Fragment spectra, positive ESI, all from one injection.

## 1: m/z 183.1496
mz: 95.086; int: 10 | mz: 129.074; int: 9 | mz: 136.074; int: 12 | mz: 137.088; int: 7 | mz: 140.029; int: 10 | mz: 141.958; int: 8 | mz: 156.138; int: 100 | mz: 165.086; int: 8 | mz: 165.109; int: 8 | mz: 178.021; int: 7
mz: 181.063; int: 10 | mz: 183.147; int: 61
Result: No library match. Ranked ion formulas (unconfirmed): C10H19N2O+ 0.14. Neutral losses: HCN to 156.138. Small ions: 156.138 C9H18NO+, 95.086 C7H11+. It comes off at 206 s.

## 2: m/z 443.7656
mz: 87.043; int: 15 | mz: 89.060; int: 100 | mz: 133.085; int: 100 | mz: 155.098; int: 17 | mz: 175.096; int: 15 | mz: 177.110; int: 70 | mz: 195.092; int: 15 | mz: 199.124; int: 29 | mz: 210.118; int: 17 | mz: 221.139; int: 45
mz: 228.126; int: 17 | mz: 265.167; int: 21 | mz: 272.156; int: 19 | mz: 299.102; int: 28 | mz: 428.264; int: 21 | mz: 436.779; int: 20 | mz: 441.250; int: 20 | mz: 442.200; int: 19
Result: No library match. No formula scored well. Small ions: 89.060 C4H9O2+. It comes off at 208 s.

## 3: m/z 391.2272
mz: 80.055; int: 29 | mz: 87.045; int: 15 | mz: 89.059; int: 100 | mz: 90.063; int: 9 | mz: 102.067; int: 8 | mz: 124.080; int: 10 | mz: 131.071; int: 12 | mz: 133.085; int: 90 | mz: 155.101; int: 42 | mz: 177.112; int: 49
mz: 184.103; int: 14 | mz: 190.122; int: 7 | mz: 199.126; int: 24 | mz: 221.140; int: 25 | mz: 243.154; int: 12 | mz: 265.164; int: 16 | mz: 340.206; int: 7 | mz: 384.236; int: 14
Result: Reads as magnesium adduct ion (MgC14H36N2O7Na+). Estimated probability 0.58. It comes off at 203 s.

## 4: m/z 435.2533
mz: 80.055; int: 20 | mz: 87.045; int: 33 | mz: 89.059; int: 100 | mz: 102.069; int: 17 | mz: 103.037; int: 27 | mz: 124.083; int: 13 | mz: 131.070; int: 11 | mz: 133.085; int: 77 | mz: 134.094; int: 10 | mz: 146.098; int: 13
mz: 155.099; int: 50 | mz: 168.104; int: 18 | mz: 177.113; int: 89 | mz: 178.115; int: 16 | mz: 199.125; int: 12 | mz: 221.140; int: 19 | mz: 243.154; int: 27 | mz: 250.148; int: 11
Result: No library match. No formula scored well. Small ions: 131.070 C6H11O3+, 89.059 C4H9O2+, 87.045 C4H7O2+. It comes off at 208 s.

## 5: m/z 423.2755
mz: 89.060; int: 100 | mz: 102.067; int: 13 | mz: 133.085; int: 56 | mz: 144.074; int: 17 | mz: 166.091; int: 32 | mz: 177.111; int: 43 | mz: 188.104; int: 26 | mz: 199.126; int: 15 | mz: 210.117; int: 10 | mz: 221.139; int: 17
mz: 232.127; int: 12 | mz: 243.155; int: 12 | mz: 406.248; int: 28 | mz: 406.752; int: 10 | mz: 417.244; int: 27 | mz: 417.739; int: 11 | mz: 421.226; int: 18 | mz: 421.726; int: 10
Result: Ion formula probably C24H39O6+. This scan alone may not settle the call. It comes off at 205 s.

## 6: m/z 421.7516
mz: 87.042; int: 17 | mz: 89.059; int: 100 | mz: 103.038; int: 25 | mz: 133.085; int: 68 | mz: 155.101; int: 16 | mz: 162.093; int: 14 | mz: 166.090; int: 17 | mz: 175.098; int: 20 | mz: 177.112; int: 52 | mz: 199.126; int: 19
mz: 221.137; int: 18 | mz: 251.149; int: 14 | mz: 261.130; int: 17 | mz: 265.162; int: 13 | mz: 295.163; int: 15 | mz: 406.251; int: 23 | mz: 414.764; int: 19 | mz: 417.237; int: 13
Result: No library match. No formula scored well. Small ions: 103.038 C4H7O3+, 89.059 C4H9O2+. It comes off at 205 s.

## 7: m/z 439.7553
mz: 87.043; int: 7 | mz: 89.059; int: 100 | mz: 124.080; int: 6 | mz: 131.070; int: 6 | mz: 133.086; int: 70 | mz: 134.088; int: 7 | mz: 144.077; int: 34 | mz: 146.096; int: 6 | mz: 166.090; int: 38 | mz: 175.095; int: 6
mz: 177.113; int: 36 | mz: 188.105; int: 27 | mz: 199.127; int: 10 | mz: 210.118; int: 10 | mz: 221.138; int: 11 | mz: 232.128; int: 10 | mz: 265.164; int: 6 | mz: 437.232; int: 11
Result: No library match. No formula scored well. Small ions: 146.096 C10H12N+, 144.077 C5H10N3O2+, 133.086 C6H13O3+. It comes off at 207 s.

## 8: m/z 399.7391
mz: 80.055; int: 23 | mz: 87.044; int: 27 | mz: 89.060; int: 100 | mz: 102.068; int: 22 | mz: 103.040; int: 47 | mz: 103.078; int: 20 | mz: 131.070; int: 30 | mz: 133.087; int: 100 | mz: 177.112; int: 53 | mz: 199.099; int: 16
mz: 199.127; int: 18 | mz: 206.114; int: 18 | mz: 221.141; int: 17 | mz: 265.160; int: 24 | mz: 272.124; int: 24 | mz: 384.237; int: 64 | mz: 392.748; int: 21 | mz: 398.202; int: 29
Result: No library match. No formula scored well. Small ions: 131.070 C6H11O3+, 89.060 C4H9O2+, 87.044 C4H7O2+. It comes off at 203 s.

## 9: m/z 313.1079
mz: 173.056; int: 3 | mz: 178.074; int: 3 | mz: 179.086; int: 5; id: C14H11+ | mz: 181.067; int: 4 | mz: 182.072; int: 4 | mz: 197.098; int: 4 | mz: 207.076; int: 3 | mz: 221.098; int: 9 | mz: 224.080; int: 3 | mz: 225.090; int: 12; id: C15H13O2+
mz: 249.093; int: 12 | mz: 267.101; int: 31; id: C17H15O3+ | mz: 268.108; int: 5 | mz: 277.086; int: 6; id: C18H13O3+ | mz: 295.096; int: 100; id: C18H15O4+ | mz: 296.098; int: 18 | mz: 311.189; int: 3 | mz: 313.110; int: 4; id: precursor
Result: Ion formula probably C18H17O5+. This scan alone may not settle the call. Estimated probability 0.86. It comes off at 202 s.

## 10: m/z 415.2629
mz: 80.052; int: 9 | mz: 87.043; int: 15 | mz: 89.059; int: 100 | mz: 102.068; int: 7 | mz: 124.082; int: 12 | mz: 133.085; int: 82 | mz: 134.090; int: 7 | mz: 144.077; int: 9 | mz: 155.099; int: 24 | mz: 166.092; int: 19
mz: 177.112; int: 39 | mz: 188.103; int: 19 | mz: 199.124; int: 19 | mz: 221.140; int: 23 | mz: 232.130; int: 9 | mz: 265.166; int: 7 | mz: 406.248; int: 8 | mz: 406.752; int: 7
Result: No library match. No formula scored well. Small ions: 144.077 C5H10N3O2+, 89.059 C4H9O2+, 87.043 C4H7O2+. It comes off at 205 s.

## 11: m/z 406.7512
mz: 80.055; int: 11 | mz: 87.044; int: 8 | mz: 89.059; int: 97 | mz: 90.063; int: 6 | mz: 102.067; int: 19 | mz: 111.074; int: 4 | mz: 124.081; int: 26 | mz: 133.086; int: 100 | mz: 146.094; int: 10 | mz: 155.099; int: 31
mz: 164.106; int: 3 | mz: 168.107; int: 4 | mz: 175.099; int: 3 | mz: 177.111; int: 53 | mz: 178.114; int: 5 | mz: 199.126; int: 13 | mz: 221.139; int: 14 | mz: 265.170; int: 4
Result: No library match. No formula scored well. Small ions: 133.086 C6H13O3+, 89.059 C4H9O2+, 87.044 C4H7O2+. It comes off at 204 s.

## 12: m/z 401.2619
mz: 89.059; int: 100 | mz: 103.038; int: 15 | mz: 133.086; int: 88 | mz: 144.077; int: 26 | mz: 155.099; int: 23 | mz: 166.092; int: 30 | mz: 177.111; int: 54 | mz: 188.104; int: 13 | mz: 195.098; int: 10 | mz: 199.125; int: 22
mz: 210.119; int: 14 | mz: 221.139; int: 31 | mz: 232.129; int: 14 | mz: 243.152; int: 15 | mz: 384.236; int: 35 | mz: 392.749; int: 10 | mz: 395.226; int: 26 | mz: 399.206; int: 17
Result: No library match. No formula scored well. Neutral losses: NH3 to 384.236. Small ions: 133.086 C6H13O3+, 103.038 C4H7O3+. It comes off at 202 s.

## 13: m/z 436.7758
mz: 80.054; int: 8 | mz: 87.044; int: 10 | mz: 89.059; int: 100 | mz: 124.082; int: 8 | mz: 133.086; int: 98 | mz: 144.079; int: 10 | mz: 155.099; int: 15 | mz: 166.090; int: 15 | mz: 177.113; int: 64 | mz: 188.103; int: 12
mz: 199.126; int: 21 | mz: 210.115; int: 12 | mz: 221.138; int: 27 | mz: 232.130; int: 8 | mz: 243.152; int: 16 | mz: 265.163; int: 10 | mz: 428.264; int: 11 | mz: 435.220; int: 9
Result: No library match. No formula scored well. Small ions: 133.086 C6H13O3+, 89.059 C4H9O2+, 87.044 C4H7O2+. It comes off at 207 s.

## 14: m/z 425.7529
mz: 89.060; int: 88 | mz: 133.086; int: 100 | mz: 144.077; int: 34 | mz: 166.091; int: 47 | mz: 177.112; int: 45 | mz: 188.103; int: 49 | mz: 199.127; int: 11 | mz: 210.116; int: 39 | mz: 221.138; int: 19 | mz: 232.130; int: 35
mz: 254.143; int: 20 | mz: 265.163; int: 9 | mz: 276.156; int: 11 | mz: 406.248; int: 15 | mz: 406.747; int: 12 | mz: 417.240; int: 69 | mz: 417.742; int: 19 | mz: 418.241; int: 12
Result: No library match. No formula scored well. Small ions: 133.086 C6H13O3+, 89.060 C4H9O2+. It comes off at 204 s.

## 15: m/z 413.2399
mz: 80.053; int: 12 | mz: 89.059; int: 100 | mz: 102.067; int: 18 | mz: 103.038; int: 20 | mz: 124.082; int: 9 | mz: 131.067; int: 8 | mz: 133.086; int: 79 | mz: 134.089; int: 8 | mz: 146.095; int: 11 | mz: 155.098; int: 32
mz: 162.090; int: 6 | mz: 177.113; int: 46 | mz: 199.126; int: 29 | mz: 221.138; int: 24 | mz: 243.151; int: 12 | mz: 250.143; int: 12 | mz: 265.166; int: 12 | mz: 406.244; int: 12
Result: Reads as magnesium adduct ion (MgC15H39N3O6S+). Estimated probability 0.61. It comes off at 205 s.

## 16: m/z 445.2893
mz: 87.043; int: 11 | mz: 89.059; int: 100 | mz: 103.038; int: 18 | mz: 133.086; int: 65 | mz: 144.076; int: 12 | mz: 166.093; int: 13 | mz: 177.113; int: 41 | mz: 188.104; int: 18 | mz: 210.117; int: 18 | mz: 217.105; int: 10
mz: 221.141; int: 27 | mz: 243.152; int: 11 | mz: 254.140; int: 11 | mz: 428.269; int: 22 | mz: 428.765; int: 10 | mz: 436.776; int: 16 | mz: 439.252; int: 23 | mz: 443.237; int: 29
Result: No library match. No formula scored well. Small ions: 133.086 C6H13O3+, 89.059 C4H9O2+. It comes off at 207 s.

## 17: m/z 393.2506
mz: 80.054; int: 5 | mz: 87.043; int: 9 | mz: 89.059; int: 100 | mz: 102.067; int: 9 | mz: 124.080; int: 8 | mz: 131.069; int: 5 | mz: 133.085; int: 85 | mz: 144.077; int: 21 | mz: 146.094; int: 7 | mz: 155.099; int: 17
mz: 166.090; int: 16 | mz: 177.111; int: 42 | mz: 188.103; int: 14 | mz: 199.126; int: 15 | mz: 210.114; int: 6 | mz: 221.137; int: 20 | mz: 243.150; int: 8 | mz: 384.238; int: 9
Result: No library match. No formula scored well. Small ions: 133.085 C6H13O3+, 89.059 C4H9O2+. It comes off at 201 s.

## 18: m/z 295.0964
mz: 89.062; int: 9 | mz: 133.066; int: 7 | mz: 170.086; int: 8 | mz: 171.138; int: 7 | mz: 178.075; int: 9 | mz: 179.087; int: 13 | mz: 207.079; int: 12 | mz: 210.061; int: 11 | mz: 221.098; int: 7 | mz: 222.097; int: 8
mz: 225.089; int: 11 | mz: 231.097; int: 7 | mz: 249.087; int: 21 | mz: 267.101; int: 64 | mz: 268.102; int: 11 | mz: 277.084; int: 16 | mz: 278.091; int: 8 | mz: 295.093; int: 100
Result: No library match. No formula scored well. Neutral losses: H2O to 277.084, CO to 267.101. It comes off at 203 s.

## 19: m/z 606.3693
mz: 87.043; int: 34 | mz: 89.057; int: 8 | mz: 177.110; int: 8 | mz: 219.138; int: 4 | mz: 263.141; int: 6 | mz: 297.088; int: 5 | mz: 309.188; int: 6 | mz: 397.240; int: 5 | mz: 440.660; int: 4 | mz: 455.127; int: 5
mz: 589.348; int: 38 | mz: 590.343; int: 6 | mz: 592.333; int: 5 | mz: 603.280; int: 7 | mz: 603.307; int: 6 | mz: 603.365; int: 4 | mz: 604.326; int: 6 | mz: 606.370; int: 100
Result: Ion formula probably C26H56NO14+. This scan alone may not settle the call. It comes off at 203 s.

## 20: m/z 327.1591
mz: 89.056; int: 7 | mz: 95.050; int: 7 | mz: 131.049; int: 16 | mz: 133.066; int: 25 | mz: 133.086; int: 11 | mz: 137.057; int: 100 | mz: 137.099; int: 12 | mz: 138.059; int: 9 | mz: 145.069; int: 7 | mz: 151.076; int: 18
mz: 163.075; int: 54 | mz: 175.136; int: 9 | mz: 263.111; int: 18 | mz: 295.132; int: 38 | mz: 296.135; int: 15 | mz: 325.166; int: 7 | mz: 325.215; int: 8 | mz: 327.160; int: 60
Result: Composition C20H23O4+; not identified further. It comes off at 205 s.

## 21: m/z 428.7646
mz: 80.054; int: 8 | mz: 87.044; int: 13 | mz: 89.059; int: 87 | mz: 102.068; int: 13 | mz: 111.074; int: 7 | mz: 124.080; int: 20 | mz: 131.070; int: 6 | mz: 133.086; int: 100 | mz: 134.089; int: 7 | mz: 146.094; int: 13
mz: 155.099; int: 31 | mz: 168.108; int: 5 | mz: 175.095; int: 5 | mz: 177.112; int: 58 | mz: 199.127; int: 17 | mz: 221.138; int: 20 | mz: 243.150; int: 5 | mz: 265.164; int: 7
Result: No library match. No formula scored well. Small ions: 133.086 C6H13O3+, 131.070 C6H11O3+, 89.059 C4H9O2+, 87.044 C4H7O2+. It comes off at 206 s.

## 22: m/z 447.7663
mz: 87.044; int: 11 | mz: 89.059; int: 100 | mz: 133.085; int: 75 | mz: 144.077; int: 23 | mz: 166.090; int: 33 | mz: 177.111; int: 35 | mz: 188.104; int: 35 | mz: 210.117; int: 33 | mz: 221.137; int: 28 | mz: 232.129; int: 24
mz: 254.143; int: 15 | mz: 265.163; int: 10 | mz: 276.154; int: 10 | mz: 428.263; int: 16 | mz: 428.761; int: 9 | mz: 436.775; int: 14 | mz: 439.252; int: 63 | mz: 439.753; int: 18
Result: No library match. No formula scored well. Small ions: 89.059 C4H9O2+, 87.044 C4H7O2+. It comes off at 206 s.

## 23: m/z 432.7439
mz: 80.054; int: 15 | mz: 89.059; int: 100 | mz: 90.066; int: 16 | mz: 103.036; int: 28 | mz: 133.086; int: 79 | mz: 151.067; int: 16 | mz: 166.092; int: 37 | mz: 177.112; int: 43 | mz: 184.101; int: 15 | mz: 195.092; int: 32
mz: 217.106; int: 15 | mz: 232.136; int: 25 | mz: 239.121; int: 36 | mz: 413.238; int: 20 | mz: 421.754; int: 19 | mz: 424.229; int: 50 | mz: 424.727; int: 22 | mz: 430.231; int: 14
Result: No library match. No formula scored well. Small ions: 133.086 C6H13O3+, 89.059 C4H9O2+. It comes off at 205 s.

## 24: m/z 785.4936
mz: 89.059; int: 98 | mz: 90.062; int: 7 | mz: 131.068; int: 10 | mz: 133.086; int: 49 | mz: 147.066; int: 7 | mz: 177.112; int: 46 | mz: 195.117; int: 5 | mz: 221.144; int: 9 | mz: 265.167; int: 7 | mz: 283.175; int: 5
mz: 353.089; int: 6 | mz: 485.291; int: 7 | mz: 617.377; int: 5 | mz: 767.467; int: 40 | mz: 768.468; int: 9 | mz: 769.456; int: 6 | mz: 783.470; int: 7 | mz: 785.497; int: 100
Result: Likely HO-PEG17-OH, OCCOCCOCCOCCOCCOCCOCCOCCOCCOCCOCCOCCOCCOCCOCCOCCOCCO (C34H70O18, [M+NH4]+). What was isolated is the M+1 isotope of that ion. Estimated probability 0.78. It comes off at 202 s.

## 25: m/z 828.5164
mz: 87.043; int: 3; id: C4H7O2+ | mz: 89.059; int: 34; id: C4H9O2+ | mz: 90.061; int: 4 | mz: 131.069; int: 2 | mz: 133.086; int: 36; id: C6H13O3+ | mz: 134.088; int: 3 | mz: 157.077; int: 1 | mz: 175.097; int: 3; id: C8H15O4+ | mz: 177.112; int: 14; id: C8H17O4+ | mz: 221.142; int: 4; id: C13H19NO2+•
mz: 495.270; int: 2 | mz: 614.147; int: 1 | mz: 694.755; int: 1 | mz: 811.493; int: 15 | mz: 812.489; int: 6 | mz: 813.496; int: 3 | mz: 814.522; int: 1 | mz: 828.520; int: 100; id: precursor
Result: [M+NH4]+ of C36H74O19; best candidate, uncertain: OCCOCCOCCOCCOCCOCCOCCOCCOCCOCCOCCOCCOCCOCCOCCOCCOCCOCCO. Likely class: Organooxygen compounds. Estimated probability 0.63. It comes off at 203 s.
Candidates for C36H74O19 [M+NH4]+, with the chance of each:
  OCCOCCOCCOCCOCCOCCOCCOCCOCCOCCOCCOCCOCCOCCOCCOCCOCCOCCO 63%
  something else 37%

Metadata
Sample origin: Homo sapiens
MS platform: maXis impact HD
This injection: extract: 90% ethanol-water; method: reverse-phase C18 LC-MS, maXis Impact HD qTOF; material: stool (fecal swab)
Title: American Gut Phase 1 - Metabolomics
